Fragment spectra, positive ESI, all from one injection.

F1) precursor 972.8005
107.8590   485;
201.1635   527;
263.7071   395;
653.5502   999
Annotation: Tentative composition C63H106NO6+. RT = 20.6 min CE 30.
Peak formulas, by exact mass: 653.5502 C43H73O4+ | 201.1635 C15H21+

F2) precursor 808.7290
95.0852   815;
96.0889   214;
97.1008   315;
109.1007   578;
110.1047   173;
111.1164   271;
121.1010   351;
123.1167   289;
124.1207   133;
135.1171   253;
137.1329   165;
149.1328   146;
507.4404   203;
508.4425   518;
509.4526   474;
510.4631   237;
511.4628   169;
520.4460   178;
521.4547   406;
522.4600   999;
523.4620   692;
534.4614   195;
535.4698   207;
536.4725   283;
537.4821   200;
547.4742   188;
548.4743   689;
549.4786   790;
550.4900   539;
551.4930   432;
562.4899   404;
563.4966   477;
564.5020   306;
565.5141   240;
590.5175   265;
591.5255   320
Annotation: Tentative composition C50H96NO6+. The selected precursor is its M+2 isotope peak. RT = 20.6 min CE 30.

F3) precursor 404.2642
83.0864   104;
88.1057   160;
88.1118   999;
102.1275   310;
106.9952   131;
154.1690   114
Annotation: Tentative composition C20H38NO7+. This scan alone may not settle the call. (p = 0.85). RT = 20.6 min CE 30.
Peak formulas, by exact mass: 102.1275 C6H16N+ | 88.1118 C5H14N+

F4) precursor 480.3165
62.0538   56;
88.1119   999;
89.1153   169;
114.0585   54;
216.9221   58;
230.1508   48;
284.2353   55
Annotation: Fragments with one fitting formula: 88.1119 C5H14N+. Ranked ion formulas (unconfirmed): C23H46NO9+, score 0.13. RT = 20.6 min CE 30.

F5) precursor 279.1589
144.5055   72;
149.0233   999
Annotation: Ion formula C16H23O4+; adduct and structure open. This scan alone may not settle the call. (p = 0.98). RT = 20.6 min CE 30.
Structure candidates for C16H22O4 [M+H]+, most likely first: Dibutyl phthalate, CCCCOC(=O)c1ccccc1C(=O)OCCCC (0.23) | Diisobutyl phthalate, CC(C)COC(=O)c1ccccc1C(=O)OCC(C)C (0.05) | Octyl hydrogen phthalate, CCCCCCCCOC(=O)c1ccccc1C(=O)O (0.04) | other (0.68)
Peak formulas, by exact mass: 149.0233 C8H5O3+

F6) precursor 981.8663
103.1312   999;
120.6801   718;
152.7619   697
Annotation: Tentative composition C63H114NO6+. The selected precursor is its M+1 isotope peak. RT = 20.6 min CE 30.

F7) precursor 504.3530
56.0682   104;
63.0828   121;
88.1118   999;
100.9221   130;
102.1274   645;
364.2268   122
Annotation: Fragments with one fitting formula: 102.1274 C6H16N+, 88.1118 C5H14N+. Ranked ion formulas (unconfirmed): C26H50NO8+, score 0.30. RT = 20.6 min CE 30.

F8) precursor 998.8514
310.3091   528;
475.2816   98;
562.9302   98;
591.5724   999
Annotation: C59H117NO8P+; most likely C59H116NO8P as [M+H]+. No structure assigned. RT = 20.6 min CE 30.

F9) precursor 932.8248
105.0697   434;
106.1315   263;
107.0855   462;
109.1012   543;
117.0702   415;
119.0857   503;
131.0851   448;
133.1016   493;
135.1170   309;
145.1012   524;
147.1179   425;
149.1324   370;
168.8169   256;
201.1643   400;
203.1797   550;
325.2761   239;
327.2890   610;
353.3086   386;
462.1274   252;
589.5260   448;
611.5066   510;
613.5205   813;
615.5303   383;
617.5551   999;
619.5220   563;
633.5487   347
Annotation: Fragments with one fitting formula: 149.1324 C11H17+, 145.1012 C11H13+, 135.1170 C10H15+, 131.0851 C10H11+, 119.0857 C9H11+, 109.1012 C8H13+, 107.0855 C8H11+, 105.0697 C8H9+. The spectrum may be mixed. RT = 20.6 min CE 30.

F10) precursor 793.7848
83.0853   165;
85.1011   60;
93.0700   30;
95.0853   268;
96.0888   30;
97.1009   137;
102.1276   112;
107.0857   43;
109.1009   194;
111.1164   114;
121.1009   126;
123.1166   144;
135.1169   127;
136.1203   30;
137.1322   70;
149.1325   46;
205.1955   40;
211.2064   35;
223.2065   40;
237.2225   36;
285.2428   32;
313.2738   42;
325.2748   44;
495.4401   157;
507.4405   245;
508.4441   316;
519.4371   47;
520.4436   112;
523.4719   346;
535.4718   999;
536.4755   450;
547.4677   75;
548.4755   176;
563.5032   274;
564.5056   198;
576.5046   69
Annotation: Fragments with one fitting formula: 137.1322 C10H17+, 135.1169 C10H15+, 123.1166 C9H15+, 121.1009 C9H13+, 111.1164 C8H15+, 109.1009 C8H13+, 102.1276 C6H16N+, 97.1009 C7H13+, 95.0853 C7H11+, 85.1011 C6H13+, 83.0853 C6H11+. The spectrum may be mixed. RT = 20.6 min CE 30.

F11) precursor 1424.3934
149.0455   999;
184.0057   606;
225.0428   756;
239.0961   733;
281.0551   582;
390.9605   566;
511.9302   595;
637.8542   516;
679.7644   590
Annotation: Likely siloxane background ion. This scan alone may not settle the call. (p = 0.93). RT = 20.6 min CE 30.

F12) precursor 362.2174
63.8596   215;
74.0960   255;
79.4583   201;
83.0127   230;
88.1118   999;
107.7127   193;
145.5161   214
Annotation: Tentative composition C17H32NO7+. (p = 0.72). RT = 20.6 min CE 30.
Peak formulas, by exact mass: 88.1118 C5H14N+ | 83.0127 C4H3O2+ | 74.0960 C4H12N+

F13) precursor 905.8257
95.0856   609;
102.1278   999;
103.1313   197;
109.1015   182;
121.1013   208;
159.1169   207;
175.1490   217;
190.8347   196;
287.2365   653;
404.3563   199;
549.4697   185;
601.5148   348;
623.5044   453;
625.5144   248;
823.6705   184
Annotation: Tentative composition C56H109N2O6+. This ion alone may not settle the call. (p = 0.81). RT = 20.6 min CE 30.
Peak formulas, by exact mass: 625.5144 C36H69N2O6+ | 601.5148 C34H69N2O6+ | 287.2365 C20H31O+ | 159.1169 C12H15+ | 121.1013 C9H13+ | 109.1015 C8H13+ | 102.1278 C6H16N+ | 95.0856 C7H11+

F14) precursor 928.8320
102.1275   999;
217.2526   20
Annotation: Tentative composition C59H110NO6+. Class: Glycerolipids. (p = 0.72). RT = 20.6 min CE 30.

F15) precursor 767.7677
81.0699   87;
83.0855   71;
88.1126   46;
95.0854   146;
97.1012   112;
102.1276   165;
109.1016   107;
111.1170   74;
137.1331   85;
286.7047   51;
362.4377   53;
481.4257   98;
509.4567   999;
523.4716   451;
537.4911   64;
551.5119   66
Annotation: Fragments with one fitting formula: 111.1170 C8H15+, 102.1276 C6H16N+, 97.1012 C7H13+, 95.0854 C7H11+, 83.0855 C6H11+, 81.0699 C6H9+. RT = 20.6 min CE 30.

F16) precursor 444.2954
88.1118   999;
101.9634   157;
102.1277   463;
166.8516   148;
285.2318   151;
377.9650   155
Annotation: Fragments with one fitting formula: 102.1277 C6H16N+, 88.1118 C5H14N+. Ranked ion formulas (unconfirmed): C23H42NO7+, score 0.29. RT = 20.6 min CE 30.

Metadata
Organism or sample type: Caenorhabditis elegans
Mass spectrometer: Thermo Orbitrap ID-X Tribrid
Study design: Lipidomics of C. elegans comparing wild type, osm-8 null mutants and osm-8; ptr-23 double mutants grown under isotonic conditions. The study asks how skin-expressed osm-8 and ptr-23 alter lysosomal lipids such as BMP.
Medium: NGM plates with OP50, 51 mM NaCl
Time: day 1 adult
Genotype: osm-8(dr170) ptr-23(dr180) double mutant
Material: whole worms (day 1 adults)
Method: positive mode lipidomics, C18
Data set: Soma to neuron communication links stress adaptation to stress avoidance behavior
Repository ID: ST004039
